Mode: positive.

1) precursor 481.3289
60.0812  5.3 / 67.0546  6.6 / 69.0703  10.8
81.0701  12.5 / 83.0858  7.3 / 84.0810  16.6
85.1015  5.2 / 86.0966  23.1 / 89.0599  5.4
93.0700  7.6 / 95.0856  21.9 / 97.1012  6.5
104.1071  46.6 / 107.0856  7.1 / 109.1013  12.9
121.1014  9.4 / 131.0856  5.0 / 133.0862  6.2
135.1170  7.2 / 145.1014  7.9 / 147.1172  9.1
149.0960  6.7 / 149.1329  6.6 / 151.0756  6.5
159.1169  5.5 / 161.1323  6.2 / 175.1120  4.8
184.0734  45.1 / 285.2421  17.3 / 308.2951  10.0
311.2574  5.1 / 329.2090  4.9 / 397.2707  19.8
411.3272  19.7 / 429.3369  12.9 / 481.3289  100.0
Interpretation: By mass alone: 109.1013 C8H13+, 104.1071 C5H14NO+, 95.0856 C7H11+, 86.0966 C5H12N+, 84.0810 C5H10N+. Possible markers: 104.1071 (choline), 84.0810 (lysine or pipecolate immonium). No formula scored well. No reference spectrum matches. Retention 5.1 min.

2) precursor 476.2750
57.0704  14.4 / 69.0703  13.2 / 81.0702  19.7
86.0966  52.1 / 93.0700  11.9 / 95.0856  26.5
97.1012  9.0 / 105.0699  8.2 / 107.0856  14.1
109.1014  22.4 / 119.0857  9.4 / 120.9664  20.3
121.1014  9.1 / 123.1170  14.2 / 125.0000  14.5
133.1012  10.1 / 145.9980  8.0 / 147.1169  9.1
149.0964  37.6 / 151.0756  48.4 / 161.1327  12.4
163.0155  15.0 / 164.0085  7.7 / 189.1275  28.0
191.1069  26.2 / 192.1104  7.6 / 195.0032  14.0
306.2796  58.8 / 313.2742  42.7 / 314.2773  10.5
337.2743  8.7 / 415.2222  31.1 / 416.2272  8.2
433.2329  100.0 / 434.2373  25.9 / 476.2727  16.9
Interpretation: Assigned ions: 433.2329 C19H39NaO7P+, 306.2796 C20H36NO+. Likely the lipid LPE 16:0 (C21H44NO7P, [M+Na]+). (p = 0.77). Retention 5.1 min.

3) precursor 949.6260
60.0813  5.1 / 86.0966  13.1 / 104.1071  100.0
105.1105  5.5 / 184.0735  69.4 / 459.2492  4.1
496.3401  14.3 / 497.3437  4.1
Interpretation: By mass alone: 104.1071 C5H14NO+, 86.0966 C5H12N+, 60.0813 C3H10N+. Possible markers: 104.1071 (choline). No formula scored well. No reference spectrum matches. Retention 5.1 min.

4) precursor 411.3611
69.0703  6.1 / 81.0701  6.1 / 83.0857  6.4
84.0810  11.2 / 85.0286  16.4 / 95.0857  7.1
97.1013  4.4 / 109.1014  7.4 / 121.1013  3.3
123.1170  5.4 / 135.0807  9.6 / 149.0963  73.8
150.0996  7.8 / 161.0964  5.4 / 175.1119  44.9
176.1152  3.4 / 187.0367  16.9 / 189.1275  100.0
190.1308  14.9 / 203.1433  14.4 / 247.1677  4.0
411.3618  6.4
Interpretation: By mass alone: 149.0963 C10H13O+, 135.0807 C9H11O+, 109.1014 C8H13+, 85.0286 C4H5O2+, 84.0810 C5H10N+. No formula scored well. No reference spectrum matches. Retention 5.1 min.

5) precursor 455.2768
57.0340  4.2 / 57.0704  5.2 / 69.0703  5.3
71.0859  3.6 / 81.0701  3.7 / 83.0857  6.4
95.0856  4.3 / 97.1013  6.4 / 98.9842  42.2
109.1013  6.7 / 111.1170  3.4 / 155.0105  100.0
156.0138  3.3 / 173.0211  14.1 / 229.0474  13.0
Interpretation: Main product ions: 155.0105 C3H8O5P+, 98.9842 H4O4P+. Tentatively the lipid LPG O-15:1 (C21H43O8P, [M+H]+). (p = 0.50). Retention 5.1 min.

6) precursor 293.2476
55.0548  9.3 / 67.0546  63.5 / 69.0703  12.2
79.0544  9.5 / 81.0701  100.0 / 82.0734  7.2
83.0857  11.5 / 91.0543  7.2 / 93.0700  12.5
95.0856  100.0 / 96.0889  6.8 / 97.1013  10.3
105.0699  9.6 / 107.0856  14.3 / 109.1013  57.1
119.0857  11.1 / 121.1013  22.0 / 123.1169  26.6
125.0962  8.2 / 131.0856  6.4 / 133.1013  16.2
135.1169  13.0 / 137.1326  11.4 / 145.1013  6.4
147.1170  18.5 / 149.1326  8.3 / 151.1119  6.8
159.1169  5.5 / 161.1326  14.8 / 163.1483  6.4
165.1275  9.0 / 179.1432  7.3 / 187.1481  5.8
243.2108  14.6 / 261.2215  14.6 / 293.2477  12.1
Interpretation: Neutral losses: CH4O to 261.2215. Tentatively the lipid FA 18:3 methyl ester (C19H32O2, [M+H]+). (p = 0.84). Retention 5.2 min.

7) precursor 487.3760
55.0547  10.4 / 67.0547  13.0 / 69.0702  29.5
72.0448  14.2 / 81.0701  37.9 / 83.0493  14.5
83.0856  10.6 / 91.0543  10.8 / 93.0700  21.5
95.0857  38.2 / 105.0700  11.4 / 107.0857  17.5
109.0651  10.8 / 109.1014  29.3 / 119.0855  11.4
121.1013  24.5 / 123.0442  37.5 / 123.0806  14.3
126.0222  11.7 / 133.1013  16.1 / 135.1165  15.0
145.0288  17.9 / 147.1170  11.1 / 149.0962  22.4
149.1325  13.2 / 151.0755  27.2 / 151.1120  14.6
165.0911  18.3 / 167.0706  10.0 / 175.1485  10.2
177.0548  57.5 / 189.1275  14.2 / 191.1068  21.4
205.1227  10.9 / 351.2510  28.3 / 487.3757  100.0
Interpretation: By mass alone: 123.0442 C7H7O2+, 109.1014 C8H13+, 95.0857 C7H11+, 81.0701 C6H9+, 69.0702 C5H9+. No formula scored well. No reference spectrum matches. Retention 5.2 min.

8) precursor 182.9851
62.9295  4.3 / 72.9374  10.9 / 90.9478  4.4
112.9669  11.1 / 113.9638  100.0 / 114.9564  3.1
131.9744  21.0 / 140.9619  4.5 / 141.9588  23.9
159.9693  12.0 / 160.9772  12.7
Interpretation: Likely inorganic or metal-containing ion. (p = 0.80). Retention 5.2 min.

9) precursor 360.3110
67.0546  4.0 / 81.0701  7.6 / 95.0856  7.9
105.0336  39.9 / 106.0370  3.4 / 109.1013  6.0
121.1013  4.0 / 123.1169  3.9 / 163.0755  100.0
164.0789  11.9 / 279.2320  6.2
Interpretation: Ion formula probably C20H42NO4+. This ion alone may not settle the call. Retention 5.2 min.

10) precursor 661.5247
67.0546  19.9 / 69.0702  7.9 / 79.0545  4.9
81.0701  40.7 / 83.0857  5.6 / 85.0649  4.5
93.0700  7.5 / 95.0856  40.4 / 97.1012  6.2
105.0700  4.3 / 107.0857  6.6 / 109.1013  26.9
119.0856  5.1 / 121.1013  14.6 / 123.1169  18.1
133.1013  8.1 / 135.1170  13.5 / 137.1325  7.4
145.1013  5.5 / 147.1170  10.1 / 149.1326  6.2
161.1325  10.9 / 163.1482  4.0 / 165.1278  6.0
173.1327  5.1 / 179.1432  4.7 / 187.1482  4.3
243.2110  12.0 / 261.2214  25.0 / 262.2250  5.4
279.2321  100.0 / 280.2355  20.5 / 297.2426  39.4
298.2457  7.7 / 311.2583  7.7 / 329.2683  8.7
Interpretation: Ion formula probably C37H73O9+. This ion alone may not settle the call. (p = 0.59). Retention 5.2 min.

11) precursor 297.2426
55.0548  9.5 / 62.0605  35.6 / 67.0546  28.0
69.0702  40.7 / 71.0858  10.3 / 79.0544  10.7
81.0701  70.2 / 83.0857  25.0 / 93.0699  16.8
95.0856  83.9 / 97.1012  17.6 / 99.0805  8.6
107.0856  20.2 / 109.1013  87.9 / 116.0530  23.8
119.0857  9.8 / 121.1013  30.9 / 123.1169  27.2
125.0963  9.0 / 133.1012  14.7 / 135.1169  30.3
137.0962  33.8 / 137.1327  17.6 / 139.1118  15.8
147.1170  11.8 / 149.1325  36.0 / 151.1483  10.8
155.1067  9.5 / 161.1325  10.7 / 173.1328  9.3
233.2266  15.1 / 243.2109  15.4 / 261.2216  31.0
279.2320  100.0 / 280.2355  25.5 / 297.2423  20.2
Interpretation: Neutral losses: H2O to 279.2320, 2 H2O to 261.2216, 3 H2O to 243.2109, CH2O2 + H2O to 233.2266. Fragments: 279.2320 C18H31O2+, 109.1013 C8H13+, 95.0856 C7H11+. Tentatively the lipid FA 18:1;O2 (C18H34O4, [M+H-H2O]+). (p = 0.53). Retention 5.2 min.

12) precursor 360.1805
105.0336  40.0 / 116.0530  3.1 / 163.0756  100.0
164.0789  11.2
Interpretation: [M+NH4]+ of C20H22O5; best candidate, uncertain: Di(propylene glycol) dibenzoate, CC(COCC(C)OC(=O)c1ccccc1)OC(=O)c1ccccc1. Likely class: Benzene and substituted derivatives. (p = 0.63). Retention 5.2 min.
Chance of each structure for C20H22O5 [M+NH4]+: Di(propylene glycol) dibenzoate, CC(COCC(C)OC(=O)c1ccccc1)OC(=O)c1ccccc1 (0.63); 2-(2-benzoyloxypropoxy)propyl benzoate, CC(COC(=O)c1ccccc1)OCC(C)OC(=O)c1ccccc1 (0.14); 2-(1-benzoyloxypropan-2-yloxy)propyl benzoate, CC(COC(=O)c1ccccc1)OC(C)COC(=O)c1ccccc1 (0.06); 3-(3-benzoyloxypropoxy)propyl benzoate, O=C(OCCCOCCCOC(=O)c1ccccc1)c1ccccc1 (0.04); something else (0.13)

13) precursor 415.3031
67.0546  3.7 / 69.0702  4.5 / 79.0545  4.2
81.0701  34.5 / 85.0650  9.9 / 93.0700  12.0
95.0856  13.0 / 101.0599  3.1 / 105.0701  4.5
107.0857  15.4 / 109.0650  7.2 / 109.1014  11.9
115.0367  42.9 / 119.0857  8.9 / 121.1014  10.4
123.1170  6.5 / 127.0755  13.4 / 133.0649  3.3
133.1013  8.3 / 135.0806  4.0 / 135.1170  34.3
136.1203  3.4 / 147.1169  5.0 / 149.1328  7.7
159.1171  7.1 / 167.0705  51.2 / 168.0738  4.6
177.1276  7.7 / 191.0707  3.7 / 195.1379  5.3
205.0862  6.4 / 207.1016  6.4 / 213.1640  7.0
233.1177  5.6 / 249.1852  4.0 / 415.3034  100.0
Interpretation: Ion C21H44NaO6+, likely [M+Na]+ of C21H44O6; structure open. This scan alone may not settle the call. (p = 0.88). Retention 5.2 min.

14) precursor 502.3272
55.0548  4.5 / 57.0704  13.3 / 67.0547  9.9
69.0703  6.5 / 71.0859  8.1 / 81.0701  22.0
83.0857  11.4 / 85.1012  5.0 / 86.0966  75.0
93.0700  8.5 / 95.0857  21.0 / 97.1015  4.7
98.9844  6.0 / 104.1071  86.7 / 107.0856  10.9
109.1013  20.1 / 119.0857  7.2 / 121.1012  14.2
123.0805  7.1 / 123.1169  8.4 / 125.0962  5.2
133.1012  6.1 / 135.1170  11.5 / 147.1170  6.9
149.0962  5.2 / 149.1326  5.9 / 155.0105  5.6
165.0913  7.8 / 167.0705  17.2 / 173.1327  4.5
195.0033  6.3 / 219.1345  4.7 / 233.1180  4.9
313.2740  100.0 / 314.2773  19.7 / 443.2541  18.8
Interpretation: Neutral losses: C3H9N to 443.2541. Likely the lipid LPC O-16:1 (C24H50NO6P, [M+Na]+). This ion alone may not settle the call. (p = 0.70). Retention 5.3 min.

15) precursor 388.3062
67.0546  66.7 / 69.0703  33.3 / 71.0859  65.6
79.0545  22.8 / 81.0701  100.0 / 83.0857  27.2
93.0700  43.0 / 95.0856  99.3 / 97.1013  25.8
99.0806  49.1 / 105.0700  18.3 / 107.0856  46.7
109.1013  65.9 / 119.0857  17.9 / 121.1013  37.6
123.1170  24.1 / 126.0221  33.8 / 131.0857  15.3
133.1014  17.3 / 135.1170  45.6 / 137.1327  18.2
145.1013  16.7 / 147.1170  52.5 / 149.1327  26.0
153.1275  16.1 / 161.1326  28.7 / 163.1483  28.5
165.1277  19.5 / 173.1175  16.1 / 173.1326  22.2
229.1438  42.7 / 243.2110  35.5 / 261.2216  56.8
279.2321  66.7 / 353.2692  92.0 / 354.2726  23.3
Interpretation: Neutral losses: H2O + NH3 to 353.2692. Ion C21H42NO5+, likely [M+NH4]+ of C21H38O5; structure open. (p = 0.99). Retention 5.3 min.

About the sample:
Species: Mus musculus
Acquired on: Q Exactive
Method: C18 positive mode DDA Q Exactive
Material: feces
Project: Maternal Infant Mouse Antibiotics
Accession: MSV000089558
